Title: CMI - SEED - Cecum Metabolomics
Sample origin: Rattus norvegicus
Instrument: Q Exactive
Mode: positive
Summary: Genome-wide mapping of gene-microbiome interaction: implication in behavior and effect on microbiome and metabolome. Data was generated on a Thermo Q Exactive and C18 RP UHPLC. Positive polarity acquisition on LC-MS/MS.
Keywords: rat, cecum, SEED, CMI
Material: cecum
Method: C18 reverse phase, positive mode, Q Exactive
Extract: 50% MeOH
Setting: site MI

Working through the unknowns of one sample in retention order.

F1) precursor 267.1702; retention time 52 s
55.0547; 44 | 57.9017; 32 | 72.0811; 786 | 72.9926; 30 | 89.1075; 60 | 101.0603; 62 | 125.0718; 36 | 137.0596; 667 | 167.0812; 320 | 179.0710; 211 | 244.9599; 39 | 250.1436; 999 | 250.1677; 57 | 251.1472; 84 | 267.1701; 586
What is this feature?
[M+H]+ of C14H22N2O3, probably COc1cc(CCC(=O)NCCCCN)ccc1O.
Possible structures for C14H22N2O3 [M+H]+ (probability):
  COc1cc(CCC(=O)NCCCCN)ccc1O: 0.75
  none of these: 0.25
Fragment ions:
  55.0547 C4H7+
  72.0811 C4H10N+
  89.1075 C4H13N2+
  101.0603 C5H9O2+
  137.0596 C8H9O2+
  167.0812 C8H11N2O2+
  179.0710 C10H11O3+
  250.1436 C14H20NO3+
  267.1701 C14H23N2O3+ (precursor)

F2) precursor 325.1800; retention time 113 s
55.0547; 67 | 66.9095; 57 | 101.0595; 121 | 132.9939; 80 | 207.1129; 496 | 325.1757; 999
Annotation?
Fragments with one fitting formula: 101.0595 C5H9O2+, 55.0547 C4H7+.

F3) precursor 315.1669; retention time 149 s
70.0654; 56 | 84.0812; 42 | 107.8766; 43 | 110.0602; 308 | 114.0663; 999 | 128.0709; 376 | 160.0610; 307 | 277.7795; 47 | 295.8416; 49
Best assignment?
Fragments with one fitting formula: 128.0709 C6H10NO2+, 114.0663 C4H8N3O+, 110.0602 C6H8NO+, 70.0654 C4H8N+. Tentative formulas, best first: C13H23N4O5+, score 0.10.

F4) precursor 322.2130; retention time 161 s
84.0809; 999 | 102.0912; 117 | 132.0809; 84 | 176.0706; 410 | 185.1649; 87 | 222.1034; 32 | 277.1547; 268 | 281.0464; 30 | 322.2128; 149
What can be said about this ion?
Mass differences fit C2H7N to 277.1547. Tentative formulas, best first: C17H28N3O3+, score 0.61. The first would be C17H27N3O3 as [M+H]+. Assuming C17H28N3O3+: peaks explained: 277.1547 C15H21N2O3+, 185.1649 C10H21N2O+, 176.0706 C10H10NO2+, 132.0809 C9H10N+, 102.0912 C5H12NO+, 84.0809 C5H10N+.

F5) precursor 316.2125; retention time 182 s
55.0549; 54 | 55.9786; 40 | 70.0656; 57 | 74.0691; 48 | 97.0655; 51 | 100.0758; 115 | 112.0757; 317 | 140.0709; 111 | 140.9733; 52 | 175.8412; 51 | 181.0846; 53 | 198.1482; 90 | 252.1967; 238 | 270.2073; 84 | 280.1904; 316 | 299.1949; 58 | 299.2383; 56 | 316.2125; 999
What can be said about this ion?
Likely formula C16H29NO5 ([M+H]+, ion C16H30NO5+).
Fragment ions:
  55.0549 C4H7+
  70.0656 C4H8N+
  97.0655 C6H9O+
  100.0758 C5H10NO+
  112.0757 C6H10NO+
  140.0709 C7H10NO2+
  198.1482 C11H20NO2+
  252.1967 C15H26NO2+
  270.2073 C15H28NO3+
  280.1904 C16H26NO3+
  316.2125 C16H30NO5+ (precursor)

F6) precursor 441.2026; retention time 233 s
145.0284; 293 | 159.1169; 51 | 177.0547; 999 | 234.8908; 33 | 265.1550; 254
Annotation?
Tentatively Diferuloyl putrescine, COc1cc(C=CC(=O)NCCCCNC(=O)C=Cc2ccc(O)c(OC)c2)ccc1O (C24H28N2O6, [M+H]+).
Possible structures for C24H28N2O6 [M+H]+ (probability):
  Diferuloyl putrescine, COc1cc(C=CC(=O)NCCCCNC(=O)C=Cc2ccc(O)c(OC)c2)ccc1O: 0.57
  COc1cc(C=CC(=O)N(CCCCN)C(=O)C=Cc2ccc(O)c(OC)c2)ccc1O: 0.05
  none of these: 0.38
Fragment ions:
  145.0284 C9H5O2+
  159.1169 C12H15+
  177.0547 C10H9O3+
  265.1550 C14H21N2O3+

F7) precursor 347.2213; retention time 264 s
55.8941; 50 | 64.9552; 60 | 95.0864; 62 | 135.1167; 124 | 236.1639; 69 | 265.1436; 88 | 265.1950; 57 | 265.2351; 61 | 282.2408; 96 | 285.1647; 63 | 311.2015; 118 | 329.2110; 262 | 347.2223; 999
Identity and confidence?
The ion is C21H31O4+.
Possible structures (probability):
  Tetrahydrocortisone, CC12CCC(O)CC1CCC1C2C(=O)CC2(C)C1CCC2(O)C(=O)CO as [M+H-H2O]+: 0.23
  Cannabitriol, CCCCCc1cc(O)c2c(c1)OC(C)(C)C1=C2C(O)C(C)(O)CC1 as [M+H]+: 0.07
  none of these: 0.70
Fragment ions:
  95.0864 C7H11+
  135.1167 C10H15+
  265.1436 C15H21O4+
  265.1950 C20H25+
  311.2015 C21H27O2+
  329.2110 C21H29O3+
  347.2223 C21H31O4+ (precursor)

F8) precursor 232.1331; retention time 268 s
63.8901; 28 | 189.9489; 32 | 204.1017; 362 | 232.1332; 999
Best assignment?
Likely formula C14H17NO2 ([M+H]+, ion C14H18NO2+).
Fragment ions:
  204.1017 C12H14NO2+
  232.1332 C14H18NO2+ (precursor)

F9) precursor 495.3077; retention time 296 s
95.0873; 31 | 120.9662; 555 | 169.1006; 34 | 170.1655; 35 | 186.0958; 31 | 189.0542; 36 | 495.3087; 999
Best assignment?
The ion is C29H44NaO5+. This ion alone may not settle the call.

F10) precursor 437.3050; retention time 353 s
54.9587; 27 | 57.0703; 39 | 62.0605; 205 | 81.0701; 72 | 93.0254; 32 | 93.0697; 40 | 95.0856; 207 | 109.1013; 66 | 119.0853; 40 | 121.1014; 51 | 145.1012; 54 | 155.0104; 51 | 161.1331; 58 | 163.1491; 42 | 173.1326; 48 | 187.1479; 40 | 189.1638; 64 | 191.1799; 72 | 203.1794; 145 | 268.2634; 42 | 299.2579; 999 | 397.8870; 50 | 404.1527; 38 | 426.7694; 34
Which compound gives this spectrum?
Best ion formula, uncertain: C29H41O3+. This scan alone may not settle the call.
Fragment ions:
  81.0701 C6H9+
  95.0856 C7H11+
  109.1013 C8H13+
  121.1014 C9H13+
  145.1012 C11H13+
  161.1331 C12H17+
  163.1491 C12H19+
  173.1326 C13H17+
  187.1479 C14H19+
  189.1638 C14H21+
  191.1799 C14H23+
  203.1794 C15H23+
  299.2579 C18H35O3+

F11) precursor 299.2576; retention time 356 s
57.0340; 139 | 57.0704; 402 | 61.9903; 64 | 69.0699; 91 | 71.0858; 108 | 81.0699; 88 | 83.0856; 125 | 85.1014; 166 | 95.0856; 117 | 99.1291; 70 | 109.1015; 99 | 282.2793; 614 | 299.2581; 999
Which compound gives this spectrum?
The ion is C18H35O3+. This scan alone may not settle the call.
Fragment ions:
  57.0340 C3H5O+
  57.0704 C4H9+
  69.0699 C5H9+
  71.0858 C5H11+
  81.0699 C6H9+
  83.0856 C6H11+
  85.1014 C6H13+
  95.0856 C7H11+
  109.1015 C8H13+
  299.2581 C18H35O3+ (precursor)

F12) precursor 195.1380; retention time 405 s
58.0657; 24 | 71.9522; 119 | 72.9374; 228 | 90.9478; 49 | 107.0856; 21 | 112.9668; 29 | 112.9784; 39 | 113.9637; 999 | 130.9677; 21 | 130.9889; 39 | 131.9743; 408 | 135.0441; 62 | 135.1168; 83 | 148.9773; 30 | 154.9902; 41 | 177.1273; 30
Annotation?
Likely formula C12H18O2 ([M+H]+, ion C12H19O2+). Some main peaks are unassigned, so the spectrum may be mixed.

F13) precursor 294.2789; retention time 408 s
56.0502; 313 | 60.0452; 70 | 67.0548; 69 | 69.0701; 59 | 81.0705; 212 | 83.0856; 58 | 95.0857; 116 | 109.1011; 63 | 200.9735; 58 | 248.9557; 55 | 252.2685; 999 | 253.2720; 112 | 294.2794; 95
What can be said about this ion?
Best ion formula, uncertain: C19H36NO+.
Possible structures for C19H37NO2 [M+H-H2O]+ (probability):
  CCCCCCCCCCCCC=CC(O)C(C)NC(C)=O (in silico): 0.10
  CCCCCCCCCCCCCC=CC(O)CNC(C)=O (in silico): 0.04
  none of these: 0.86
Fragment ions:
  56.0502 C3H6N+
  60.0452 C2H6NO+
  67.0548 C5H7+
  69.0701 C5H9+
  81.0705 C6H9+
  83.0856 C6H11+
  95.0857 C7H11+
  109.1011 C8H13+
  252.2685 C17H34N+
  294.2794 C19H36NO+ (precursor)

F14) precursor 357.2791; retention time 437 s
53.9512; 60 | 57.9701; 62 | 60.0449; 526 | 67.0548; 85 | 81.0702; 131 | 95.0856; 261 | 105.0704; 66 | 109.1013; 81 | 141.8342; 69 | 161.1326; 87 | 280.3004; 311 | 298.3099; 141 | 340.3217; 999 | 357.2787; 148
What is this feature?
The ion is C24H37O2+. This scan alone may not settle the call. Some main peaks are unassigned, so the spectrum may be mixed.

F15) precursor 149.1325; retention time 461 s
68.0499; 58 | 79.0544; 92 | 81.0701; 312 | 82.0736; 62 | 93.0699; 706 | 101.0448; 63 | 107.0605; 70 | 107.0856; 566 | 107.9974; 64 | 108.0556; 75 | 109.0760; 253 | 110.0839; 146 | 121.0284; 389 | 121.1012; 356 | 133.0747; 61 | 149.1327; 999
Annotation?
Likely formula C11H18O ([M+H-H2O]+, ion C11H17+). This scan alone may not settle the call.
Possible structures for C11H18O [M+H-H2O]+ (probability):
  2-(4-methylcyclohex-3-en-1-yl)but-3-en-2-ol, C=CC(C)(O)C1CC=C(C)CC1: 0.21
  (2-methyl-5-prop-1-en-2-ylcyclohexen-1-yl)methanol, C=C(C)C1CCC(C)=C(CO)C1: 0.09
  3-[(1S)-4-methylcyclohex-3-en-1-yl]but-2-en-1-ol, CC1=CCC(C(C)=CCO)CC1: 0.05
  C=CC(C)=CCCC(C)(O)C=C (in silico): 0.04
  Nopol, CC1(C)C2CC=C(CCO)C1C2: 0.04
  none of these: 0.57
Fragment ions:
  79.0544 C6H7+
  81.0701 C6H9+
  93.0699 C7H9+
  107.0856 C8H11+
  121.1012 C9H13+
  149.1327 C11H17+ (precursor)

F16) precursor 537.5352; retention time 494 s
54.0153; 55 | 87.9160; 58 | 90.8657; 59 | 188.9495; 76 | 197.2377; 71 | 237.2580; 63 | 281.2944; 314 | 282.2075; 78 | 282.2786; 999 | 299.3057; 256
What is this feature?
[M+H]+ of C34H68N2O2; probably N-[2-(hexadecanoylamino)ethyl]hexadecanamide, CCCCCCCCCCCCCCCC(=O)NCCNC(=O)CCCCCCCCCCCCCCC or a near isomer.
Possible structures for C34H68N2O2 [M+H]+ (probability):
  N-[2-(hexadecanoylamino)ethyl]hexadecanamide, CCCCCCCCCCCCCCCC(=O)NCCNC(=O)CCCCCCCCCCCCCCC: 0.71
  2-hexyl-N-[2-(2-hexyldecanoylamino)ethyl]decanamide, CCCCCCCCC(CCCCCC)C(=O)NCCNC(=O)C(CCCCCC)CCCCCCCC: 0.04
  none of these: 0.25
Fragment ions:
  237.2580 C17H33+
  281.2944 C18H37N2+
  282.2786 C18H36NO+
  299.3057 C18H39N2O+
